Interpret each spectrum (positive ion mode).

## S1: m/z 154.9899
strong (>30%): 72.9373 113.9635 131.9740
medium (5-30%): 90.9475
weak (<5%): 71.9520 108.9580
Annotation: Reads as inorganic or metal-containing ion. (p = 0.80). Observed at 415 s.

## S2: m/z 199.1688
strong (>30%): 55.0546 [C4H7+ loss of C8H16O2] 69.0700 [C5H9+ loss of C7H14O2] 74.0966 83.0855 [C6H11+ loss of C6H12O2]
medium (5-30%): 57.0703 [C4H9+ loss of C8H14O2] 81.0698 [C6H9+ loss of C6H14O2] 97.1011 [C7H13+ loss of C5H10O2] 100.0755 117.9588 163.1479 [C12H19+ loss of 2 H2O]
Annotation: Likely formula C12H22O2 ([M+H]+, ion C12H23O2+). (p = 0.85). Observed at 418 s.

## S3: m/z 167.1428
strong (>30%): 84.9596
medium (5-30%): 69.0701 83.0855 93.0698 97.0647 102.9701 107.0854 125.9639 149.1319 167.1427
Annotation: The ion is C11H19O+. Much of the strong signal is not assigned to this ion. Observed at 419 s.

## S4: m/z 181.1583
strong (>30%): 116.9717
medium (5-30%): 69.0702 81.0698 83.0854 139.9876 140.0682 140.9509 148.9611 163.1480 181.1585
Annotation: The ion is C12H21O+. Much of the strong signal is not assigned to this ion. Observed at 419 s.

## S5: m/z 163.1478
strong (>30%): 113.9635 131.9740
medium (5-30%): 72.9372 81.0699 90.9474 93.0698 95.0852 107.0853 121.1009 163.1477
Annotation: The ion is C12H19+. A better scan would help confirm this. Much of the strong signal is not assigned to this ion. Observed at 420 s.

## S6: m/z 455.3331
strong (>30%): 115.0363 [C3H8NaO3+] 455.3333 [C24H48NaO6+ precursor]
weak (<5%): 363.2875
Annotation: Likely formula C24H48O6 ([M+Na]+, ion C24H48NaO6+). (p = 1.00). Observed at 420 s.

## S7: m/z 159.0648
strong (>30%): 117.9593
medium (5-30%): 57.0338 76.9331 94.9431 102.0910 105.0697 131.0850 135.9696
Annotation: Reads as inorganic or metal-containing ion. A better scan would help confirm this. (p = 0.78). Observed at 423 s.

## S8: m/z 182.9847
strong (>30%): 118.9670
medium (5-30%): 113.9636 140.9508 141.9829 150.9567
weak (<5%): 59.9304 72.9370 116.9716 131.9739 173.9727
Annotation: Reads as inorganic or metal-containing ion. (p = 0.80). Observed at 424 s.

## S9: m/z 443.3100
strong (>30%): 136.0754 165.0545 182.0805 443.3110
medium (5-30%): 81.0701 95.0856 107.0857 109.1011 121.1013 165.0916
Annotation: Fragments with one fitting formula: 136.0754 C8H10NO+, 121.1013 C9H13+, 109.1011 C8H13+, 107.0857 C8H11+, 95.0856 C7H11+, 81.0701 C6H9+. Commonly read as 136.0754 (tyrosine immonium), though other structures fit. Observed at 425 s.

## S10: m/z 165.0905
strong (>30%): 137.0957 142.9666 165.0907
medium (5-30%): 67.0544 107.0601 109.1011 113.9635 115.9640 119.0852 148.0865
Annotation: The ion is C10H13O2+. Observed at 428 s.

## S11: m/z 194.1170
strong (>30%): 135.0437 [C8H7O2+ loss of C3H9N] 194.1170 [C11H16NO2+ precursor]
medium (5-30%): 58.0654 [C3H8N+ loss of C8H8O2] 71.9521 111.9680 129.9784 130.9666 148.9767
weak (<5%): 107.0490 [C7H7O+ loss of C4H9NO] 112.9781
Annotation: [M]+ of C11H16NO2; best candidate, uncertain: (4-carboxyphenyl)methyl-trimethylazanium, C[N+](C)(C)Cc1ccc(C(=O)O)cc1. (p = 0.53). Observed at 429 s.
Chance of each structure for C11H16NO2 [M]+: (4-carboxyphenyl)methyl-trimethylazanium, C[N+](C)(C)Cc1ccc(C(=O)O)cc1: 53% | something else: 47%

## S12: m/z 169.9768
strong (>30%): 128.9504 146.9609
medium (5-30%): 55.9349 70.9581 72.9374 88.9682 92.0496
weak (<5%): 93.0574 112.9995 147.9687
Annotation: Reads as inorganic or metal-containing ion. (p = 0.80). Observed at 430 s.

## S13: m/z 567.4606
strong (>30%): 67.0543 [C5H7+] 69.0700 [C5H9+] 81.0699 [C6H9+] 95.0853 [C7H11+] 109.1010 [C8H13+] 121.1010 [C9H13+] 123.1165 [C9H15+] 135.1166 [C10H15+] 261.2205 [C18H29O+] 279.2304 [C18H31O2+]
Annotation: Best ion formula, uncertain: C34H63O6+. (p = 0.53). Observed at 430 s.

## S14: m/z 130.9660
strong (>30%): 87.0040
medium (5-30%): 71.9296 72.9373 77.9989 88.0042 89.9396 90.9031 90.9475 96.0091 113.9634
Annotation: Reads as inorganic or metal-containing ion. (p = 0.80). Observed at 431 s.

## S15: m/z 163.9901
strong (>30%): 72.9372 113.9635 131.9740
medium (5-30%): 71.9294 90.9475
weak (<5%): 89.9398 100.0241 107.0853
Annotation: Reads as inorganic or metal-containing ion. (p = 0.80). Observed at 431 s.

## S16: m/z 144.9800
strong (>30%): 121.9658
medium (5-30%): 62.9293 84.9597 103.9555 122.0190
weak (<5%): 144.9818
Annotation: Reads as inorganic or metal-containing ion. (p = 0.80). Observed at 432 s.

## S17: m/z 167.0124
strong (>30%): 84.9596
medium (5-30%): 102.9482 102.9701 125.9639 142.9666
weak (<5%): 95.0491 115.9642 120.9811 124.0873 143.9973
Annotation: Reads as inorganic or metal-containing ion. (p = 0.80). Observed at 433 s.

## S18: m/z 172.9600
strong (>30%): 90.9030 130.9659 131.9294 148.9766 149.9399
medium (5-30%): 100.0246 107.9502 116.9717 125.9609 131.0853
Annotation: Reads as inorganic or metal-containing ion. (p = 0.80). Observed at 435 s.

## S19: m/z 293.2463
strong (>30%): 67.0544 [C5H7+] 81.0699 [C6H9+] 95.0854 [C7H11+ loss of C12H22O2] 109.1008 [C8H13+ loss of C11H20O2] 123.1167 [C9H15+ loss of C10H18O2] 151.1116 [C10H15O+ loss of C9H18O]
medium (5-30%): 93.0697 [C7H9+] 121.1014 [C9H13+ loss of C10H20O2] 135.1164 [C10H15+ loss of C9H18O2] 293.2468 [C19H33O2+ precursor]
Annotation: Tentatively the lipid FA 18:3 methyl ester (C19H32O2, [M+H]+). (p = 0.83). Observed at 440 s.

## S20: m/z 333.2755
strong (>30%): 333.2759 [C20H38NaO2+ precursor]
medium (5-30%): 57.0702 [C4H9+] 89.0596
weak (<5%): 50.0039 85.0589
Annotation: Best ion formula, uncertain: C20H38NaO2+. (p = 0.54). Observed at 441 s.

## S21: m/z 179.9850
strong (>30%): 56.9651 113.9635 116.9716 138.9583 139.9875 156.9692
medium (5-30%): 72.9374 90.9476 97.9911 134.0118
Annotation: Likely iron adduct ion: FeC5H6N3O+. (p = 0.94). Observed at 442 s.

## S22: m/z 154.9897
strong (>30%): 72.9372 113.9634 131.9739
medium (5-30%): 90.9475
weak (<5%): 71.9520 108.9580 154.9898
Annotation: Reads as inorganic or metal-containing ion. (p = 0.80). Observed at 448 s.

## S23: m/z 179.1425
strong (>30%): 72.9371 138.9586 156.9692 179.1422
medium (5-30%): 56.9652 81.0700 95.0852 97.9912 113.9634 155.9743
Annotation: Likely formula C12H18O ([M+H]+, ion C12H19O+). Much of the strong signal is not assigned to this ion. Observed at 449 s.

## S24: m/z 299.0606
strong (>30%): 299.0605 [C12H16N2O3PS+ precursor]
medium (5-30%): 281.0500 283.0296 [C11H12N2O3PS+ loss of CH4]
weak (<5%): 54.9479 121.9042 190.2377 222.1445 275.8602
Annotation: Best ion formula, uncertain: C12H16N2O3PS+. A better scan would help confirm this. (p = 0.73). Observed at 453 s.

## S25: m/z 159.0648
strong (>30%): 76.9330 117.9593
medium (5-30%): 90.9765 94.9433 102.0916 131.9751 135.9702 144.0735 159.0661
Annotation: Reads as inorganic or metal-containing ion. (p = 0.80). Observed at 454 s.

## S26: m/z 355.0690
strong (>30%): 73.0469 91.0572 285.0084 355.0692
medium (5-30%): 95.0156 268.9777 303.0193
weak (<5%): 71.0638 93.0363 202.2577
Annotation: Reads as siloxane background ion. (p = 0.95). Observed at 454 s.

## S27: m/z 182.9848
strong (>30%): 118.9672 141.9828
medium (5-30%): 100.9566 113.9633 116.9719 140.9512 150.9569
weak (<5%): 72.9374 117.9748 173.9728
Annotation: Reads as inorganic or metal-containing ion. (p = 0.80). Observed at 455 s.

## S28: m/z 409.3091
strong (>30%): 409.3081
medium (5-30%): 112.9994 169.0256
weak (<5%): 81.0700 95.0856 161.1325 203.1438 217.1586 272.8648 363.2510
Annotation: Best ion formula, uncertain: C28H41O2+. A better scan would help confirm this. Observed at 457 s.

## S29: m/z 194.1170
strong (>30%): 135.0438 [C8H7O2+ loss of C3H9N] 194.1171 [C11H16NO2+ precursor]
medium (5-30%): 58.0655 [C3H8N+ loss of C8H8O2] 71.9520 111.9680 129.9787 130.9664 148.9768
weak (<5%): 112.9662 112.9782
Annotation: [M]+ of C11H16NO2; best candidate, uncertain: (4-carboxyphenyl)methyl-trimethylazanium, C[N+](C)(C)Cc1ccc(C(=O)O)cc1. (p = 0.53). Observed at 459 s.
Chance of each structure for C11H16NO2 [M]+: (4-carboxyphenyl)methyl-trimethylazanium, C[N+](C)(C)Cc1ccc(C(=O)O)cc1: 53% | something else: 47%

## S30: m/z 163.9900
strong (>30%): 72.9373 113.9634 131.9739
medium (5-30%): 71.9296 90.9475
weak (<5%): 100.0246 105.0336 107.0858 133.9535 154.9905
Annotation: Reads as inorganic or metal-containing ion. (p = 0.80). Observed at 462 s.

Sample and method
Organism: Mus musculus
Acquired on: Q Exactive
Treatment: MV
Strain: C57BL/6N
Time: necropsy
Sleep: ad libitum
Method: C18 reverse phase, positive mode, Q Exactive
Material: stool
Extract: methanol-water (1:1)
Latitude and longitude as deposited: 42.06 N, 87.67 W
Dataset: ONR Primary - Stool
